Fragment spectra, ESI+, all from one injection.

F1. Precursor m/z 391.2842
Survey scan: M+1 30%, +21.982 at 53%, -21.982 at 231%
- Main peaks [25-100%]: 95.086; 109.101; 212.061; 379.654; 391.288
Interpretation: Best ion formula, uncertain: C24H39O4+. Confidence 0.90. Eluted at 5.1 min. Energy setting: 23.
Fragment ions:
  391.288 precursor
  109.101 C8H13+
  95.086 C7H11+
Chance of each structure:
  Tasnemoxide A, CC1=C(CCC(C)(O)C=CCC2(C)CCC(C(C)C(=O)O)OO2)C(C)(C)CCC1 as [M+H-H2O]+ 28%
  Garcinielliptone o, COC(=O)C1(CC=C(C)C)CC(CC=C(C)C)C(C)(C)C(C(=O)C(C)C)C1=O as [M+H]+ 4%
  CCCC=CC1COC(OOC2=C(CC)CC(C=CCCC)CO2)=C(CC)C1 as [M+H]+ 4%
  something else 64%

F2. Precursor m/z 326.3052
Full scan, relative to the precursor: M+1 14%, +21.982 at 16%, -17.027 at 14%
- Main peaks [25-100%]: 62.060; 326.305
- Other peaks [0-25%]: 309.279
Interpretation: Tentatively the lipid NAE 18:1 (C20H39NO2, [M+H]+). Confidence 0.62. Eluted at 5.1 min. Energy setting: 23.
Fragment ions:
  326.305 precursor
  309.279 C20H37O2+ (NH3 lost)
  62.060 C2H8NO+

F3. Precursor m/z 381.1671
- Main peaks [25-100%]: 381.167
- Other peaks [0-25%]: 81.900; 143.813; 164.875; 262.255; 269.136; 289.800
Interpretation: Best ion formula, uncertain: C21H26NaO5+. Another ion of the same compound would help confirm this. The spectrum may be mixed. Eluted at 5.1 min. Energy setting: 23.

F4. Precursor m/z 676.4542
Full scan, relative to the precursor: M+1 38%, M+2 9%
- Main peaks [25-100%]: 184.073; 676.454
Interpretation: Ion formula C35H67NO9P+; adduct and structure open. Class: Glycerophospholipids. A better scan would help confirm this. Confidence 0.96. Eluted at 5.1 min. Energy setting: 23.
Fragment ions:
  676.454 precursor
  184.073 C5H15NO4P+

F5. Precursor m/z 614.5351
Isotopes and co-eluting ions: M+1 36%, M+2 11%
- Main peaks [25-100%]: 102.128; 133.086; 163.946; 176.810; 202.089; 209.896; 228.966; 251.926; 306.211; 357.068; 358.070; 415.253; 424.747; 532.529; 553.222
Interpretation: Ion formula C36H72NO6+; adduct and structure open. A better scan would help confirm this. Much of the strong signal is not assigned to this ion. Eluted at 5.1 min. Energy setting: 23.

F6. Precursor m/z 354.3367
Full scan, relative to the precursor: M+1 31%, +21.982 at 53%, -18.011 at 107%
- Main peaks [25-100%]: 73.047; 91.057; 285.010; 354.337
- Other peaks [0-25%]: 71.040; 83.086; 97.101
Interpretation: Reads as siloxane background ion. Confidence 0.95. Eluted at 5.1 min. Energy setting: 23.

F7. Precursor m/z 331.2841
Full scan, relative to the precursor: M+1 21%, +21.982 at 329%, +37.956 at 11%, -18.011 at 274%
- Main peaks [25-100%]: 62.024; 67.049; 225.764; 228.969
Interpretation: Best ion formula, uncertain: C19H39O4+. Much of the strong signal is not assigned to this ion. Eluted at 5.1 min. Energy setting: 23.

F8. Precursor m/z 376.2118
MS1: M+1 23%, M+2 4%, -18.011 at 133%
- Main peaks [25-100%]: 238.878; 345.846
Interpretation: Best ion formula, uncertain: C21H30NO5+. A better scan would help confirm this. Eluted at 5.1 min. Energy setting: 23.

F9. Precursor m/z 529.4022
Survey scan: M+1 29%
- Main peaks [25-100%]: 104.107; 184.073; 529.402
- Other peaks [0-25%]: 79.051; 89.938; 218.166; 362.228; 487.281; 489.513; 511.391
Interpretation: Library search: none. Ranked ion formulas (unconfirmed): C29H57N2O4S+ (score 0.41, explains 74%). Precursor loses H2O to 511.391. Eluted at 5.1 min. Energy setting: 23.

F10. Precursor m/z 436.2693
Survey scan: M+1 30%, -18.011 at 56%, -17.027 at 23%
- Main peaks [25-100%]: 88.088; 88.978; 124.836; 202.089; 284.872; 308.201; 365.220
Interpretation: Best ion formula, uncertain: C24H38NO6+. A better scan would help confirm this. Much of the strong signal is not assigned to this ion. Eluted at 5.1 min. Energy setting: 23.

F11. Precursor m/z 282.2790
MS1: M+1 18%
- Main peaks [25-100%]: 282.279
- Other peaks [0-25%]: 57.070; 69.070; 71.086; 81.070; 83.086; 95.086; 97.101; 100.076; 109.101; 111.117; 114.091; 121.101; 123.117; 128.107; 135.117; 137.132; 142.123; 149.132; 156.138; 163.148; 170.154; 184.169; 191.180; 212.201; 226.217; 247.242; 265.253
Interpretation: Tentatively the lipid FA 18:1 amide (C18H35NO, [M+H]+). Confidence 0.61. Eluted at 5.2 min. Energy setting: 23.
Fragment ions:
  282.279 precursor
  265.253 C18H33O+ (NH3 lost)
  247.242 C18H31+ (H2O + NH3 lost)
  226.217 C14H28NO+ (C4H8 lost)
  212.201 C13H26NO+ (C5H10 lost)
  184.169 C11H22NO+ (C7H14 lost)
  170.154 C10H20NO+
  156.138 C9H18NO+
  149.132 C11H17+
  142.123 C8H16NO+
  137.132 C10H17+
  135.117 C10H15+
  128.107 C7H14NO+
  123.117 C9H15+
  121.101 C9H13+
  114.091 C6H12NO+
  111.117 C8H15+
  109.101 C8H13+
  100.076 C5H10NO+
  97.101 C7H13+
  95.086 C7H11+
  83.086 C6H11+
  81.070 C6H9+
  71.086 C5H11+
  69.070 C5H9+
  57.070 C4H9+

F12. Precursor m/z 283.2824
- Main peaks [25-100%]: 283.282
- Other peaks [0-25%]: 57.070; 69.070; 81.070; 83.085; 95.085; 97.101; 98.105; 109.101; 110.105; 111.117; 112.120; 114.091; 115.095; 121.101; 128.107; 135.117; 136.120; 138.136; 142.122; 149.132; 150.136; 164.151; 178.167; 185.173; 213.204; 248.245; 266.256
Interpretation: Ion formula C18H36NO+; adduct and structure open. The selected precursor is its M+1 isotope peak. Eluted at 5.2 min. Energy setting: 23.

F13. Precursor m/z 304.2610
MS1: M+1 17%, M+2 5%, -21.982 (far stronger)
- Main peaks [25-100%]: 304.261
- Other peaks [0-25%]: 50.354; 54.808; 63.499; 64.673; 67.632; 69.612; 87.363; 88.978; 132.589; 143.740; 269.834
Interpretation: Ion formula C18H35NNaO+; adduct and structure open. Another ion of the same compound would help confirm this. Eluted at 5.2 min. Energy setting: 23.

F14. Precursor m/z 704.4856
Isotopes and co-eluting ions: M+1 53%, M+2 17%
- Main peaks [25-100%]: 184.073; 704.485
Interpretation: Best ion formula, uncertain: C37H71NO9P+. A better scan would help confirm this. Confidence 0.72. Eluted at 5.2 min. Energy setting: 23.
Fragment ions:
  704.485 precursor
  184.073 C5H15NO4P+

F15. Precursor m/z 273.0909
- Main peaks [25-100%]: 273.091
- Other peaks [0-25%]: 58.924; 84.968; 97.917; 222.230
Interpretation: Best ion formula, uncertain: C19H13O2+. A better scan would help confirm this. Eluted at 5.2 min. Energy setting: 23.

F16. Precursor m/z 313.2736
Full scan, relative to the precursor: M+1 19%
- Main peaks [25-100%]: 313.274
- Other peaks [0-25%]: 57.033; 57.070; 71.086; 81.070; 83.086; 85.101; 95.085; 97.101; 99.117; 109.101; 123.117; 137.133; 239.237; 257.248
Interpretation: Likely the lipid MG 16:0 (C19H38O4, [M+H-H2O]+). Confidence 0.89. Eluted at 5.2 min. Energy setting: 23.
Fragment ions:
  313.274 precursor
  257.248 C16H33O2+ (C3H4O lost)
  239.237 C16H31O+ (C3H6O2 lost)
  137.133 C10H17+
  123.117 C9H15+
  109.101 C8H13+
  99.117 C7H15+
  97.101 C7H13+
  95.085 C7H11+
  85.101 C6H13+
  83.086 C6H11+
  81.070 C6H9+
  71.086 C5H11+
  57.070 C4H9+
  57.033 C3H5O+

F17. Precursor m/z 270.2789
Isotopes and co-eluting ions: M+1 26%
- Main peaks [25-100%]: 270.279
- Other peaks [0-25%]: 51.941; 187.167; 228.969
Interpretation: Best ion formula, uncertain: C17H36NO+. Eluted at 5.2 min. Energy setting: 23.

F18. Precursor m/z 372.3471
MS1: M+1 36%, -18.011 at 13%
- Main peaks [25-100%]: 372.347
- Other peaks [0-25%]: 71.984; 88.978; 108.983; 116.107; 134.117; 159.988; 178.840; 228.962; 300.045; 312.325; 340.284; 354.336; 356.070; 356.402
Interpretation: Best ion formula, uncertain: C22H46NO3+. Eluted at 5.2 min. Energy setting: 23.

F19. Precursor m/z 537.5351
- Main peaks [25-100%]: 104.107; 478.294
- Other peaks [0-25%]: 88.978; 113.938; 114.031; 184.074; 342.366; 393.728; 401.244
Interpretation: Ion formula C34H69N2O2+; adduct and structure open. A better scan would help confirm this. The spectrum may be mixed. Eluted at 5.2 min. Energy setting: 23.

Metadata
Organism: Homo sapiens
Mass spectrometer: Thermo Orbitrap Exploris 240
Preparation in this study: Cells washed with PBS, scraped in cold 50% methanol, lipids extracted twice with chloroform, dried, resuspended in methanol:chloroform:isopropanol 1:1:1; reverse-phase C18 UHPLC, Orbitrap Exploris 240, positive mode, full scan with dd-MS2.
Treatment: HCMV infection (TB40/E-GFP)
Strain: HFF-hTERT fibroblasts
Time: 48 hours post infection
Material: cultured fibroblast cells
Sample: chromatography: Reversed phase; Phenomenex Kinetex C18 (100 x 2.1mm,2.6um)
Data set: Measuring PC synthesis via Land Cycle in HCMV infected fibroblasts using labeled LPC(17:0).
